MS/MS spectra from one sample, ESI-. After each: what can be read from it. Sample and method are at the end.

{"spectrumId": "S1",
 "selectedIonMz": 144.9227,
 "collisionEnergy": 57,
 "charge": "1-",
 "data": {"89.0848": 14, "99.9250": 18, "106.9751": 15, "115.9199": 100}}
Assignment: Reads as inorganic or metal-containing ion. RT = 2.5 min

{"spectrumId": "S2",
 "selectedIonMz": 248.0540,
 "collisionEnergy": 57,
 "data": {"72.0079": [9, "C2H2NO2-"], "75.0620": 5, "84.0099": [6, "C3H2NO2-"], "92.9924": 5, "93.0335": [7, "C6H5O-"], "119.0491": [14, "C8H7O-"], "163.0393": [20, "C9H7O3-"], "172.1484": 5, "180.0662": [100, "C9H10NO3-"], "202.0473": [22, "C9H9NNaO3-"], "248.0541": [14, "C10H11NNaO5- (precursor)"]}}
Assignment: Tentative composition C10H11NNaO5-. This ion alone may not settle the call. RT = 2.5 min

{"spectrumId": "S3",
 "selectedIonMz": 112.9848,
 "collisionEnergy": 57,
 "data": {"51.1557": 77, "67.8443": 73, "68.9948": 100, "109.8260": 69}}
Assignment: The ion is C2F3O2-. This scan alone may not settle the call. Some main peaks are unassigned, so the spectrum may be mixed. RT = 2.5 min

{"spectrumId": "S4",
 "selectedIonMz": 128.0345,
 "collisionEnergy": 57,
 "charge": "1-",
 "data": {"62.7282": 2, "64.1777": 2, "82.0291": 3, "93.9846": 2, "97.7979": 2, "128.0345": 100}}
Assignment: The ion is C5H6NO3-. This scan alone may not settle the call. RT = 2.5 min

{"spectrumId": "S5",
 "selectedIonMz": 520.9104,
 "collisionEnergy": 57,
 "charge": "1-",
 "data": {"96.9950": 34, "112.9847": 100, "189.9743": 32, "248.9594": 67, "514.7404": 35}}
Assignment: Reads as inorganic or metal-containing ion. RT = 2.5 min

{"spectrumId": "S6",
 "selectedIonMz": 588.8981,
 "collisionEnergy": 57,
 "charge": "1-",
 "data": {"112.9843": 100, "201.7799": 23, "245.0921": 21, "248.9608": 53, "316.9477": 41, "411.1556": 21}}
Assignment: Reads as inorganic or metal-containing ion. RT = 2.5 min

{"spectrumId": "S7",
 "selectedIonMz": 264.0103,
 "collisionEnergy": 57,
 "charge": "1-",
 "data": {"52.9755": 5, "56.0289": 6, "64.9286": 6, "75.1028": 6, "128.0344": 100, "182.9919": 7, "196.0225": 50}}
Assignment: Tentative formulas, best first: C8H11NO5PS- 0.46. RT = 2.5 min

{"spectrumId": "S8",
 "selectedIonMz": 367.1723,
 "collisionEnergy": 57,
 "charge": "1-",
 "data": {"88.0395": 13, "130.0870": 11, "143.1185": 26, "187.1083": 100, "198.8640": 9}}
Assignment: Losses from the precursor: C6H12O6 to 187.1083. Tentative formulas, best first: C14H27N2O9- 0.37. RT = 2.6 min

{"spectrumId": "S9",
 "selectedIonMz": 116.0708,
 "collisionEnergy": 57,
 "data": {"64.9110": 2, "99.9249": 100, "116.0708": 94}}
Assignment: Tentative composition C5H10NO2-. This scan alone may not settle the call. RT = 2.5 min

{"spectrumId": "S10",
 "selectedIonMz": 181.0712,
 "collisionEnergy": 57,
 "data": {"59.0129": [25, "C2H3O2-"], "68.9948": 5, "71.0129": [36, "C3H3O2-"], "72.9923": 2, "73.0285": [7, "C3H5O2-"], "83.0131": 3, "84.9898": 2, "85.0284": [6, "C4H5O2-"], "89.0235": [30, "C3H5O3-"], "98.9872": 3, "101.0235": [42, "C4H5O3-"], "112.9848": 100, "113.0233": 4, "115.0400": 2, "119.0339": [5, "C4H7O4-"], "131.0340": 3, "147.8633": 3, "163.0605": [8, "C6H11O5-"], "181.0712": [57, "C6H13O6- (precursor)"]}}
Assignment: Likely Mannitol, OCC(O)C(O)C(O)C(O)CO or a close isomer (C6H14O6, [M-H]-). Likely class: Organooxygen compounds. The spectrum may be mixed. RT = 2.5 min.
Structure candidates for C6H14O6 [M-H]-, most likely first: Mannitol, OCC(O)C(O)C(O)C(O)CO, p=88%; something else, p=12%

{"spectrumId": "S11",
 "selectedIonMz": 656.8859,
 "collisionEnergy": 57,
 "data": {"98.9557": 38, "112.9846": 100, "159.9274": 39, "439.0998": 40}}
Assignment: Reads as inorganic or metal-containing ion. RT = 2.5 min

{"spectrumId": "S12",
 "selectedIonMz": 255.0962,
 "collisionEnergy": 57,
 "data": {"74.0237": [7, "C2H4NO2-"], "119.0341": 3, "126.0914": 3, "130.0867": [8, "C6H12NO2-"], "143.1178": [16, "C7H15N2O-"], "187.1084": [100, "C8H15N2O3-"], "255.0970": [5, "C9H16N2NaO5- (precursor)"]}}
Assignment: Ion C9H16N2NaO5-, likely [M-H+HCOONa]- of C8H16N2O3; structure open. This ion alone may not settle the call. RT = 2.5 min

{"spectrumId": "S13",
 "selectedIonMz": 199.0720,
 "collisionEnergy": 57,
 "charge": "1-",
 "data": {"82.0290": [18, "C4H4NO-"], "84.0444": [3, "C4H6NO-"], "86.9395": 2, "88.0396": [13, "C3H6NO2-"], "99.0555": [13, "C4H7N2O-"], "99.9250": 4, "127.0508": [9, "C5H7N2O2-"], "155.0819": [59, "C7H11N2O2-"], "159.8459": 2, "184.9315": 2, "199.0721": [100, "C8H11N2O4- (precursor)"]}}
Assignment: Likely 2-[[(2S)-5-oxopyrrolidine-2-carbonyl]amino]propanoic acid, CC(NC(=O)C1CCC(=O)N1)C(=O)O or a close isomer (C8H12N2O4, [M-H]-). Likely class: Carboxylic acids and derivatives. RT = 2.5 min.
Structure candidates for C8H12N2O4 [M-H]-, most likely first: 2-[[(2S)-5-oxopyrrolidine-2-carbonyl]amino]propanoic acid, CC(NC(=O)C1CCC(=O)N1)C(=O)O, p=73%; CC(NC1=NC(C(=O)O)CC1)C(=O)O, p=3%; something else, p=24%

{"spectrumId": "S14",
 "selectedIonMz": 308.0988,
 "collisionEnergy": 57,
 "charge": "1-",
 "data": {"82.9825": 1, "128.0345": [100, "C5H6NO3-"], "128.0594": 2, "133.1331": 2, "202.1924": 1, "272.8650": 2}}
Assignment: Tentative composition C11H18NO9-. RT = 2.5 min.
Structure candidates for C11H19NO9 [M-H]-, most likely first: NC(CCC(=O)OC1OC(CO)C(O)C(O)C1O)C(=O)O, p=42%; something else, p=58%

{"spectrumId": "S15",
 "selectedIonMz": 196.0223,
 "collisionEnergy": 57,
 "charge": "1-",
 "data": {"128.0119": 2, "128.0346": [100, "C5H6NO3-"], "128.0627": 3, "196.0219": [1, "C6H7NNaO5- (precursor)"]}}
Assignment: Ion C6H7NNaO5-, likely [M-H+HCOONa]- of C5H7NO3; structure open. This ion alone may not settle the call. RT = 2.5 min

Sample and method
MS platform: Thermo Q Exactive HF hybrid Orbitrap
Study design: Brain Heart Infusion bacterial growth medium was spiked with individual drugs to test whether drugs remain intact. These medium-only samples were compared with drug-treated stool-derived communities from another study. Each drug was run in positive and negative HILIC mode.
Run type: medium control
Material: bacterial growth medium
Medium: Brain Heart Infusion
Treatment: Amisulpride
Dose: 20 µM
Title: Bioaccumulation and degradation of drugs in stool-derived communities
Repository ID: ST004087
